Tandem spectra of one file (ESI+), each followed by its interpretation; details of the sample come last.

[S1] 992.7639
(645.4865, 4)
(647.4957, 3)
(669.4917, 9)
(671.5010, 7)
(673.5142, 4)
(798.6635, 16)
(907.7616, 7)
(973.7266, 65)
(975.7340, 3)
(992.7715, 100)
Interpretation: Ion formula probably C65H102NO6+. This scan alone may not settle the call. Retention time: 594 s.

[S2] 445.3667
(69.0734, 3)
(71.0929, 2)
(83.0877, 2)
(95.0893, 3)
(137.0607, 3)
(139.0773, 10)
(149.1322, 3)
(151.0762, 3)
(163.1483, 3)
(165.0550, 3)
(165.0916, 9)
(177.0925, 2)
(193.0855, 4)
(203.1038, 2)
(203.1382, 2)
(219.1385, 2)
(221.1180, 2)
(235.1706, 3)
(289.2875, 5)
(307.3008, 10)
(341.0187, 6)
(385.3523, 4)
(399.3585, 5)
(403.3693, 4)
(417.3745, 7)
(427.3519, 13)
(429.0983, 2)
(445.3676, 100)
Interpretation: The ion is C29H49O3+. Retention time: 607 s.

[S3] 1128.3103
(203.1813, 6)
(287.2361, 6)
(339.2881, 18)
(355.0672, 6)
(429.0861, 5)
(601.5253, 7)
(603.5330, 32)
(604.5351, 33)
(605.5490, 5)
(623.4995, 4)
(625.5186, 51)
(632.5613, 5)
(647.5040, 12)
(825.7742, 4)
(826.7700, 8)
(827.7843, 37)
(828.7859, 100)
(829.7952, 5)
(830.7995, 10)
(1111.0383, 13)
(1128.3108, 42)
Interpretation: Likely siloxane background ion. This scan alone may not settle the call. Confidence 0.93. Retention time: 609 s.

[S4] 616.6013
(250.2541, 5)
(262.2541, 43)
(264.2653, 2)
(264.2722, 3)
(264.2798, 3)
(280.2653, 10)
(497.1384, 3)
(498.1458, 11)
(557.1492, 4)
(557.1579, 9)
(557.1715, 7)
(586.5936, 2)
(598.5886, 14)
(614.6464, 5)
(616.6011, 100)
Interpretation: C41H78NO2+; most likely C41H79NO3 as [M+H-H2O]+. No structure assigned. Confidence 0.81. Retention time: 615 s.
Peaks:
- 250.2541 C17H32N+
- 262.2541 C18H32N+
- 280.2653 C18H34NO+
- 586.5936 C40H76NO+ (CH2O lost)
- 598.5886 C41H76NO+ (H2O lost)
- 616.6011 C41H78NO2+ precursor

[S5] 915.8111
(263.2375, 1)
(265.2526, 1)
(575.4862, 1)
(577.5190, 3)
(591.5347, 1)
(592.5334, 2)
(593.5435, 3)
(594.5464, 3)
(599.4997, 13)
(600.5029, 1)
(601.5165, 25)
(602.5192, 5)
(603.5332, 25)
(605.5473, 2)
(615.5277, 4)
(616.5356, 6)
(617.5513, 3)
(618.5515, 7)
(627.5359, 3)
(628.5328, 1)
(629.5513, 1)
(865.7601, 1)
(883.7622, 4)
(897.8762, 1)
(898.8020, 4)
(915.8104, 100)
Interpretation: Ion formula probably C57H107N2O6+. Another ion of the same compound would help confirm this. Confidence 0.84. Retention time: 629 s.
Peaks:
- 263.2375 C18H31O+
- 265.2526 C18H33O+
- 577.5190 C37H69O4+
- 592.5334 C37H70NO4+
- 594.5464 C37H72NO4+
- 599.4997 C34H67N2O6+
- 615.5277 C35H71N2O6+
- 617.5513 C40H73O4+
- 627.5359 C41H71O4+
- 628.5328 C40H70NO4+
- 629.5513 C41H73O4+
- 883.7622 C56H101NO6+•
- 915.8104 C57H107N2O6+ precursor

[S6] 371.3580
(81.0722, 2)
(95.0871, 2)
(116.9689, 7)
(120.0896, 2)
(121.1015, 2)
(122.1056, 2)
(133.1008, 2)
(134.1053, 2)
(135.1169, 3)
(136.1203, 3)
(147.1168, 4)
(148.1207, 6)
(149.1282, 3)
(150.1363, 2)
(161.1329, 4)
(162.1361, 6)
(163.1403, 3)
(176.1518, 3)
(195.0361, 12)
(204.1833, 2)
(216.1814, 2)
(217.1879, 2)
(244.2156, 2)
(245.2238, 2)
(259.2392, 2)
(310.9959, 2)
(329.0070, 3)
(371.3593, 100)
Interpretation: Fragments with one fitting formula: 161.1329 C12H17+, 149.1282 C6H17N2O2+, 147.1168 C11H15+, 135.1169 C10H15+, 133.1008 C10H13+, 121.1015 C9H13+. Retention time: 630 s.

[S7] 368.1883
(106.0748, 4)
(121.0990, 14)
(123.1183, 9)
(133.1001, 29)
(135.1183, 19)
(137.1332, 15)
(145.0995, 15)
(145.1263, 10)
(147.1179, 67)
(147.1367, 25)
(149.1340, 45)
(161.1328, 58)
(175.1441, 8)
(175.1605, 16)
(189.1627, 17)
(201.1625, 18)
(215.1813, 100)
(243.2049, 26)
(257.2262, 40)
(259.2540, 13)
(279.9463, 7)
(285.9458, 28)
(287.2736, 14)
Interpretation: Ion formula probably C19H30NO4S+. This scan alone may not settle the call. Retention time: 632 s.

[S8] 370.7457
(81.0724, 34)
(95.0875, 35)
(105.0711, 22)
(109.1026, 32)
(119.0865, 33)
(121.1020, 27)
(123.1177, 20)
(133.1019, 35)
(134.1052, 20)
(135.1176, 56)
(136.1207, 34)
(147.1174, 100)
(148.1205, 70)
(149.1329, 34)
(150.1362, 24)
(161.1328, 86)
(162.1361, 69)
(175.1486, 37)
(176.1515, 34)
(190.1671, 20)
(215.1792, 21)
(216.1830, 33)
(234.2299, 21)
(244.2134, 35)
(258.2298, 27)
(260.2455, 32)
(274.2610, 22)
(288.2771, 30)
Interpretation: Fragments with one fitting formula: 161.1328 C12H17+, 149.1329 C11H17+, 147.1174 C11H15+, 135.1176 C10H15+, 133.1019 C10H13+, 123.1177 C9H15+, 121.1020 C9H13+, 119.0865 C9H11+. Retention time: 632 s.

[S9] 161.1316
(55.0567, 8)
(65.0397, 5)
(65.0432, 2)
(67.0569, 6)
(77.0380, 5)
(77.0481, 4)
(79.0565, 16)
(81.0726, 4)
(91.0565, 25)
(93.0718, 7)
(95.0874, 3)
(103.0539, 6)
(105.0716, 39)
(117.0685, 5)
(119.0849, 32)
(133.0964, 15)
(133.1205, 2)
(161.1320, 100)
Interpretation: The ion is C12H17+. This scan alone may not settle the call. Retention time: 635 s.

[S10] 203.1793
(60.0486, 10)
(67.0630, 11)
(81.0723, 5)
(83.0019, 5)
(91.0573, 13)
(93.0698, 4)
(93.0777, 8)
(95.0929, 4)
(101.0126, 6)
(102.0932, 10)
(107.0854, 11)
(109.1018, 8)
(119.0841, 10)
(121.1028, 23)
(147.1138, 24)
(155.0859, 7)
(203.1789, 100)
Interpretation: Ion formula probably C15H23+. Retention time: 635 s.

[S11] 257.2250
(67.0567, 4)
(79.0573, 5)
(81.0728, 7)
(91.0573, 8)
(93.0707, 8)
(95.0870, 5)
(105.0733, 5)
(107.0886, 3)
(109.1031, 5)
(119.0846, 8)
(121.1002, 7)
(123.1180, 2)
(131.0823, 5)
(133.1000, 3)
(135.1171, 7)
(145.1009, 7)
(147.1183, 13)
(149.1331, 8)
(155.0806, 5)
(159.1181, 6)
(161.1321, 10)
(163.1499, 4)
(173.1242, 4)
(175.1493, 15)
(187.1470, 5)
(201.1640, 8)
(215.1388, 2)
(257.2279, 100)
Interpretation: Ion formula probably C19H29+. This scan alone may not settle the call. Retention time: 635 s.

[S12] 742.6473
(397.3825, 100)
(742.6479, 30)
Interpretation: Tentatively SE 29:1/22:6, CCC=CCC=CCC=CCC=CCC=CCC=CCCC(=O)OC1CCC2(C)C(=CCC3C2CCC2(C)C(C(C)CCC(CC)C(C)C)CCC32)C1 or a related isomer (C51H80O2, [M+NH4]+). Confidence 0.67. Retention time: 643 s.
Structure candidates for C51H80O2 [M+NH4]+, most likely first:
- SE 29:1/22:6, CCC=CCC=CCC=CCC=CCC=CCC=CCCC(=O)OC1CCC2(C)C(=CCC3C2CCC2(C)C(C(C)CCC(CC)C(C)C)CCC32)C1 (0.67)
- other (0.33)
Peaks:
- 397.3825 C29H49+
- 742.6479 C51H84NO2+ precursor

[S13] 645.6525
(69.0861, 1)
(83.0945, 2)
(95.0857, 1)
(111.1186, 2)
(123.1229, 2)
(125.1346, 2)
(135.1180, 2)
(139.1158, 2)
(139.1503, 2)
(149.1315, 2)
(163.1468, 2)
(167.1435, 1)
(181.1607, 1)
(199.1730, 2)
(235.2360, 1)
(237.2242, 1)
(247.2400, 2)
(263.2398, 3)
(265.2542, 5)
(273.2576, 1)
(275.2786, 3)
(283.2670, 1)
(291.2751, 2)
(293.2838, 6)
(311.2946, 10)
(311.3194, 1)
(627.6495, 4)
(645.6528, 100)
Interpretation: Ion formula probably C44H85O2+. Retention time: 653 s.

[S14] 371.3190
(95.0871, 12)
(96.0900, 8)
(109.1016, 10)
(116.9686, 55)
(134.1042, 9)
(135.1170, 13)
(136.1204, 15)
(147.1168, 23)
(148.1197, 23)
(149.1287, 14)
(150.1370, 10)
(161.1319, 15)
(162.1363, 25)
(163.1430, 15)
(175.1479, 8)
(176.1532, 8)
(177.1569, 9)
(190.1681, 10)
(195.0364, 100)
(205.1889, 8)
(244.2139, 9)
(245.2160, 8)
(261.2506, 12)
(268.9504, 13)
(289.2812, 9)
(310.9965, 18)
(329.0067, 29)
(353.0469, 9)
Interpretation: Fragments with one fitting formula: 161.1319 C12H17+, 147.1168 C11H15+, 135.1170 C10H15+, 109.1016 C8H13+. Retention time: 658 s.

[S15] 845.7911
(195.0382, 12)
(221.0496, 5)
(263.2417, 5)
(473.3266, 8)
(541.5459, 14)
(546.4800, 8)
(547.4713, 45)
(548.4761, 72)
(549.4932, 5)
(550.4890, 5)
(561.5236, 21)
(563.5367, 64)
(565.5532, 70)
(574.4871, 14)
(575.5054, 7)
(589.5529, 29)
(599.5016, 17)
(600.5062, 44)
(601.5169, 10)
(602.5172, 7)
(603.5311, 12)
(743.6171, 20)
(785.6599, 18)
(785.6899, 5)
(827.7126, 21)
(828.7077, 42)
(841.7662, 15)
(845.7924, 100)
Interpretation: Ion formula probably C55H105O5+. Retention time: 658 s.

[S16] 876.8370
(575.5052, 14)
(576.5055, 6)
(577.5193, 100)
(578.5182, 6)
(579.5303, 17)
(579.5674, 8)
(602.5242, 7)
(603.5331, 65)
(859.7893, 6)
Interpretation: Ion formula probably C56H110NO5+. Another ion of the same compound would help confirm this. Confidence 0.57. Retention time: 663 s.
Peaks:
- 577.5193 C37H69O4+
- 578.5182 C36H68NO4+

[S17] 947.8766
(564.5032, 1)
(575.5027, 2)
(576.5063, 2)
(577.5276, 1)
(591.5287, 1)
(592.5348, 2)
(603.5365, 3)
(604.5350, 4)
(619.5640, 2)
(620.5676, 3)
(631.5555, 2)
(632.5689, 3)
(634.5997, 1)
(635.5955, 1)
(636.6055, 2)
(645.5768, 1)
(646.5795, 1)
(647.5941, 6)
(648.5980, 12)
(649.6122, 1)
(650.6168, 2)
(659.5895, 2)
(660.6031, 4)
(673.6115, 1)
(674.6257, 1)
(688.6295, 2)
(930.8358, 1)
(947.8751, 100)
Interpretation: Ion formula probably C60H116NO6+. The selected precursor is its M+1 isotope peak. Retention time: 665 s.

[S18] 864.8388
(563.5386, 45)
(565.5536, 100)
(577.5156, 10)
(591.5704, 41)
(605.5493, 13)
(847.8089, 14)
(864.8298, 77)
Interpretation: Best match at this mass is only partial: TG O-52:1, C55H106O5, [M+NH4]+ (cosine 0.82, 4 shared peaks). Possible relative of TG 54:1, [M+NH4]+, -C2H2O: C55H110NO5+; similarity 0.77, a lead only. Retention time: 670 s.

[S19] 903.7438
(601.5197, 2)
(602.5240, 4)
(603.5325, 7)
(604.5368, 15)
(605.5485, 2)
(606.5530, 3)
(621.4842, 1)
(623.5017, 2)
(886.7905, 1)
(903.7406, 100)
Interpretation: Ion formula probably C59H99O6+. Another ion of the same compound would help confirm this. Retention time: 673 s.

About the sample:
Organism listed for the study: Homo sapiens/Rattus norvegicus
Method: QTOF positive mode
Title: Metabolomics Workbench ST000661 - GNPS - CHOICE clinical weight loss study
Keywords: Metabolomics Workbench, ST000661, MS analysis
